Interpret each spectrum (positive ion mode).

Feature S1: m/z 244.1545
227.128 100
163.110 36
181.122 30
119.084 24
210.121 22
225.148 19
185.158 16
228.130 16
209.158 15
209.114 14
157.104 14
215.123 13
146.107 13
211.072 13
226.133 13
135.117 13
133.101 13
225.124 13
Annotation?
The ion is C12H22NO4+. tR 225 s.

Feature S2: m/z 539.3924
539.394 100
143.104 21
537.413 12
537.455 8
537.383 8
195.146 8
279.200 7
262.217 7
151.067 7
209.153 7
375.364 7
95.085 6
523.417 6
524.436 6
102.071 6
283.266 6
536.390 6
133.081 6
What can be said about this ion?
Tentative composition C29H56NaO7+. This ion alone may not settle the call. tR 503 s.

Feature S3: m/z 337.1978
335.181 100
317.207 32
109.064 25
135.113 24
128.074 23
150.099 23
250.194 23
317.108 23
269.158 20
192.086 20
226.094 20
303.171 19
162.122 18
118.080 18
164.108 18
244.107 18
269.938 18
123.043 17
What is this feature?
By mass alone: 162.122 C6H16N3O2+. Formula: undetermined. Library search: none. tR 231 s.

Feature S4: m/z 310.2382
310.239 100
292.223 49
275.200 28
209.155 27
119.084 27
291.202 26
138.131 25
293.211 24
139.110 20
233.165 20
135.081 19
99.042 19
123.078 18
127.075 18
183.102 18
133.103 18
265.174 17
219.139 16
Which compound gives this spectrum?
Precursor loses NH3 to 293.211, H2O + NH3 to 275.200. By mass alone: 135.081 C9H11O+, 127.075 C7H11O2+. Formula: undetermined. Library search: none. tR 218 s.

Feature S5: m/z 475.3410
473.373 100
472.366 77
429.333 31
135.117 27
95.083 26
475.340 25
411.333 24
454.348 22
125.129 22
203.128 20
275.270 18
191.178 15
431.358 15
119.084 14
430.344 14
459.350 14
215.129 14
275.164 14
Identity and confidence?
Tentative composition C29H47O5+. Much of the strong signal is not assigned to this ion. tR 467 s.

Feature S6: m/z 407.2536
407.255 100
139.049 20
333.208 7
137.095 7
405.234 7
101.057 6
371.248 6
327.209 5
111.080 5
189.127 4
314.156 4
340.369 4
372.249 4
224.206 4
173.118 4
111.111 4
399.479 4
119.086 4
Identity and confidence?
By mass alone: 139.049 C6H7N2O2+. Formula: undetermined. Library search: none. tR 276 s.

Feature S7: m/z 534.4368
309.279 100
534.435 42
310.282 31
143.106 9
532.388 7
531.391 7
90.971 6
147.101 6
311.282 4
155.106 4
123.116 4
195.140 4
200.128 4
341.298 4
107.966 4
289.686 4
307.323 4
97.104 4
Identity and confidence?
The ion is C29H60NO7+. This scan alone may not settle the call. Much of the strong signal is not assigned to this ion. tR 501 s.

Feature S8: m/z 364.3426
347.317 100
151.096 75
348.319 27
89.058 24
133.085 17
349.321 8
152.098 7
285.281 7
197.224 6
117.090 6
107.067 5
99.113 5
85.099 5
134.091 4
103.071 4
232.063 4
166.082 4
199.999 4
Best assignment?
Tentative composition C20H46NO4+. This ion alone may not settle the call. tR 449 s.

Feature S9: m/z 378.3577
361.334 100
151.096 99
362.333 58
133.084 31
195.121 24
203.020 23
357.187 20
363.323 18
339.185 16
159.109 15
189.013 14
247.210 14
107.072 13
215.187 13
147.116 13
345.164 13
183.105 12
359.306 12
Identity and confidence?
The ion is C21H48NO4+. This scan alone may not settle the call. Much of the strong signal is not assigned to this ion. tR 470 s.

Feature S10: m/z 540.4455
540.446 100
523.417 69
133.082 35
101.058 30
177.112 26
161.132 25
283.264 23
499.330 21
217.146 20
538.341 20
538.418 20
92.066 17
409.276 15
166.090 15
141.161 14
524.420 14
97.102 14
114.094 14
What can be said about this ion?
Precursor loses NH3 to 523.417. By mass alone: 161.132 C12H17+. Formula: undetermined. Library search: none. tR 451 s.

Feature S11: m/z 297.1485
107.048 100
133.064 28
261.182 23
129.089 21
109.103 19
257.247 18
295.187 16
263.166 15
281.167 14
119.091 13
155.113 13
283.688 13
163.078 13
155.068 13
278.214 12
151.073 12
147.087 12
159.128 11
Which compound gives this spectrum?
Tentative composition C19H21O3+. Much of the strong signal is not assigned to this ion. tR 271 s.

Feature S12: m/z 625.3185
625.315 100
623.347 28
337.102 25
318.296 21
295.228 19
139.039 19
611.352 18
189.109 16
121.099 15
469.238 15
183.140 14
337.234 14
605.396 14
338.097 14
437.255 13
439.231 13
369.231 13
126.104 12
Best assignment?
The ion is C30H50NaO12+. This ion alone may not settle the call. tR 324 s.

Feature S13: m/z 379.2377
250.086 100 C16H12NO2+
232.076 72
103.075 15 C5H11O2+
251.089 11
204.083 10
361.291 8
363.304 8
203.073 8
233.080 8
103.038 8
151.079 6
252.100 6 C16H14NO2+
195.126 6
230.877 5
113.132 5 C8H17+
129.032 5 C9H5O+
324.700 5
177.070 5
Which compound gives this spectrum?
[M+NH4]+ of C24H27NO2; best candidate, uncertain: Octocrylene, CCCCC(CC)COC(=O)C(C#N)=C(c1ccccc1)c1ccccc1. (p = 0.57). tR 442 s.
Structure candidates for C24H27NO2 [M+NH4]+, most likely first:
  Octocrylene, CCCCC(CC)COC(=O)C(C#N)=C(c1ccccc1)c1ccccc1 (0.57)
  other (0.43)

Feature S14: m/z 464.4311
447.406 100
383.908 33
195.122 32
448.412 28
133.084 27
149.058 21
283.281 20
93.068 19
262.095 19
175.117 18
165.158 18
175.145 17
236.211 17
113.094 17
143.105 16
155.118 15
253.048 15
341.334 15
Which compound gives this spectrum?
Tentative composition C26H58NO5+. Much of the strong signal is not assigned to this ion. tR 524 s.

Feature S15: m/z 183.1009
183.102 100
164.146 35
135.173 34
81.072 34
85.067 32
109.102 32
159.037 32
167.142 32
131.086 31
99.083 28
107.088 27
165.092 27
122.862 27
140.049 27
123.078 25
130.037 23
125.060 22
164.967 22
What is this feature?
The ion is C10H15O3+. This scan alone may not settle the call. Much of the strong signal is not assigned to this ion. tR 237 s.

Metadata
Organism: Homo sapiens
MS platform: maXis
Study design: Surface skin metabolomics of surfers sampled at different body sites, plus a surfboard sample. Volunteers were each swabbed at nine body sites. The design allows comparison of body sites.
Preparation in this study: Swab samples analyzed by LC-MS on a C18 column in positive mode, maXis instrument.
Run details: method: C18 column, positive mode, maXis; material: skin swab, navel
Dataset: Surferbiome London
Accession: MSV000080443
